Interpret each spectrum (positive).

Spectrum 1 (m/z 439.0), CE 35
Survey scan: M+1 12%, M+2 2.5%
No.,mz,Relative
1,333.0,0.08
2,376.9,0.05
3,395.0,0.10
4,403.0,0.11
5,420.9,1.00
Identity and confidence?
Likely inorganic or metal-containing ion. A better scan would help confirm this. Estimated probability 0.78. tR 477 s.

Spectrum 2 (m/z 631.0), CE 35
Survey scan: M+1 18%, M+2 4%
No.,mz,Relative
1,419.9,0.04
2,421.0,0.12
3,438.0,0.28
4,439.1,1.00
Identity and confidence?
Likely inorganic or metal-containing ion. A better scan would help confirm this. Estimated probability 0.78. tR 477 s.

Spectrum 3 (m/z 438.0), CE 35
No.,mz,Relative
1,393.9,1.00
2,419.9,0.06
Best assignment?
Likely inorganic or metal-containing ion. A better scan would help confirm this. Estimated probability 0.78. tR 477 s.

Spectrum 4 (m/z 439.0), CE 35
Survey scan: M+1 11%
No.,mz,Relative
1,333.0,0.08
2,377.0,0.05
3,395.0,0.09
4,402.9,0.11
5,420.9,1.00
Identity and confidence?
Likely inorganic or metal-containing ion. Estimated probability 0.80. tR 478 s.

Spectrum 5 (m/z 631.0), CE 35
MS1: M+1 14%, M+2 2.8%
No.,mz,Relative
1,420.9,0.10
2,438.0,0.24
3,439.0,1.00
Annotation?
Likely inorganic or metal-containing ion. Estimated probability 0.65. tR 479 s.

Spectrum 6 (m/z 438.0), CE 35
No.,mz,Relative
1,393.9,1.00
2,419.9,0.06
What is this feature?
Likely inorganic or metal-containing ion. A better scan would help confirm this. Estimated probability 0.78. tR 479 s.

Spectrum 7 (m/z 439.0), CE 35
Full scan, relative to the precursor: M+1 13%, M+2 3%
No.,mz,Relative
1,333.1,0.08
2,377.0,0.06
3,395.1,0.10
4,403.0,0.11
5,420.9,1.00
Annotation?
Likely inorganic or metal-containing ion. A better scan would help confirm this. Estimated probability 0.78. tR 480 s.

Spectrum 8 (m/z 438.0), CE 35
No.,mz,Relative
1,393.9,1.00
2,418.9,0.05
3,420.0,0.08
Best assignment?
Likely inorganic or metal-containing ion. A better scan would help confirm this. Estimated probability 0.77. tR 480 s.

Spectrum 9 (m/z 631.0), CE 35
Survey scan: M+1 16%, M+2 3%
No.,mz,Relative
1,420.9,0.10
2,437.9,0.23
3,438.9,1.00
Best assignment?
Likely inorganic or metal-containing ion. A better scan would help confirm this. Estimated probability 0.78. tR 480 s.

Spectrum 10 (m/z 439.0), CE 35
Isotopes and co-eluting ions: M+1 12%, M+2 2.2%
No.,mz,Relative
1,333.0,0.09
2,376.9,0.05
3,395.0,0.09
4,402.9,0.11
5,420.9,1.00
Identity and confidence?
Likely inorganic or metal-containing ion. A better scan would help confirm this. Estimated probability 0.78. tR 482 s.

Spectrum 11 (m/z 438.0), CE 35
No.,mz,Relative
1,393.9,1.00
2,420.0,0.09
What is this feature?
Likely inorganic or metal-containing ion. A better scan would help confirm this. Estimated probability 0.78. tR 482 s.

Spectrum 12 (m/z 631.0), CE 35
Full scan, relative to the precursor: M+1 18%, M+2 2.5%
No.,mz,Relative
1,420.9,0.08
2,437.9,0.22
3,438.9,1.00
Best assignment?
Likely inorganic or metal-containing ion. Estimated probability 0.65. tR 482 s.

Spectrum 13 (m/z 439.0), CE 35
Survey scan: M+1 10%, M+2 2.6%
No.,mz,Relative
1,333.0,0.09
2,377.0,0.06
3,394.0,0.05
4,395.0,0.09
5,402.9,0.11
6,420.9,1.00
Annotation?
Likely inorganic or metal-containing ion. A better scan would help confirm this. Estimated probability 0.78. tR 483 s.

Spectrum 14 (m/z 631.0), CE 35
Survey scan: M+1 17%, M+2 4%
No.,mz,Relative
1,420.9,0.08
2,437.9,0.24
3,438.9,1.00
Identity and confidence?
Likely inorganic or metal-containing ion. A better scan would help confirm this. Estimated probability 0.78. tR 484 s.

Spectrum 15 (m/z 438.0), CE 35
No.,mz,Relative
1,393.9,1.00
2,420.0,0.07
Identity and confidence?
Likely inorganic or metal-containing ion. Estimated probability 0.65. tR 484 s.

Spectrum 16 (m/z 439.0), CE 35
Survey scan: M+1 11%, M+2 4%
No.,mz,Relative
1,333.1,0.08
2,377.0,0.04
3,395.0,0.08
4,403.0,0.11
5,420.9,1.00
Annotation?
Likely inorganic or metal-containing ion. Estimated probability 0.80. tR 485 s.

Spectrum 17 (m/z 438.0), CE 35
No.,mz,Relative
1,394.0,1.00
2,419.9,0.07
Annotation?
Likely inorganic or metal-containing ion. A better scan would help confirm this. Estimated probability 0.78. tR 485 s.

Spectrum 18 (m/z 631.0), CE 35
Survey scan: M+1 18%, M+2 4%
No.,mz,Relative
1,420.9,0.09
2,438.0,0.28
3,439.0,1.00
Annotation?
Likely inorganic or metal-containing ion. Estimated probability 0.65. tR 485 s.

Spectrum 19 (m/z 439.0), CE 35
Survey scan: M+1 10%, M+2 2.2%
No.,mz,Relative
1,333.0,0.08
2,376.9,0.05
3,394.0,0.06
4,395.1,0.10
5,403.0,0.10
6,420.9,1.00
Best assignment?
Likely inorganic or metal-containing ion. A better scan would help confirm this. Estimated probability 0.78. tR 487 s.

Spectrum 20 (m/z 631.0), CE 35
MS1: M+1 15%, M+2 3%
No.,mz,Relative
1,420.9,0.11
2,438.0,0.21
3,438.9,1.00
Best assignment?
Likely inorganic or metal-containing ion. Estimated probability 0.65. tR 487 s.

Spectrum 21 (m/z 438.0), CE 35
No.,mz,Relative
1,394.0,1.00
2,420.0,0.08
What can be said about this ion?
Likely inorganic or metal-containing ion. Estimated probability 0.65. tR 487 s.

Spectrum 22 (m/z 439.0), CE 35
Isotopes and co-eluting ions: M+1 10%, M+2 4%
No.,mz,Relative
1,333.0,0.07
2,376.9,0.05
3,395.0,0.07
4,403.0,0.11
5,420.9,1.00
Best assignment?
Likely inorganic or metal-containing ion. Estimated probability 0.65. tR 488 s.

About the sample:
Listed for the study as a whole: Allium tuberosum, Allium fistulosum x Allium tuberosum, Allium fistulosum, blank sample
MS platform: LTQ-FT (Thermo Fisher Scientific)
This injection: cultivar: Kinumidori; organism: Allium tuberosum; tissue: leaf
Dataset: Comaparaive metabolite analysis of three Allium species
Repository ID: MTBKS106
